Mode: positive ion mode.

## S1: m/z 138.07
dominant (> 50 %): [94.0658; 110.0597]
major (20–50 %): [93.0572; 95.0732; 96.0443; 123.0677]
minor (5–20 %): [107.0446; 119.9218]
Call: Unassigned. tR 6.8 min.

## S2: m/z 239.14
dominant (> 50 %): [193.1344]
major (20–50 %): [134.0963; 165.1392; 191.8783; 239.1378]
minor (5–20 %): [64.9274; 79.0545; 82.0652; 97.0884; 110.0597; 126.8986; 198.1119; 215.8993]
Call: Small ions: 134.0963 C9H12N+, 110.0597 C6H8NO+, 82.0652 C5H8N+, 79.0545 C6H7+. tR 6.8 min.

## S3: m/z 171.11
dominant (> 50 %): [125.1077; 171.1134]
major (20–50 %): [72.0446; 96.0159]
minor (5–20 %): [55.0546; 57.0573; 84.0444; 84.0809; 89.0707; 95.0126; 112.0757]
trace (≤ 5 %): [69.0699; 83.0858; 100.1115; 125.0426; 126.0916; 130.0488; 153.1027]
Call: Small ions: 89.0707 C3H9N2O+. tR 6.9 min.

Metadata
Organism or sample type: Homo sapiens
Acquired on: Q Exactive
Study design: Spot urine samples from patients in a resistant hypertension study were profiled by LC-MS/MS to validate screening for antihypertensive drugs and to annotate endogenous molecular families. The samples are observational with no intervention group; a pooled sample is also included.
Extract: chloroform/methanol/water (1:3:1)
Material: urine
Clinical group: resistant hypertension patients
Smoking: NonSmoker
Method: pHILIC, Q Exactive, positive mode MS/MS
Study: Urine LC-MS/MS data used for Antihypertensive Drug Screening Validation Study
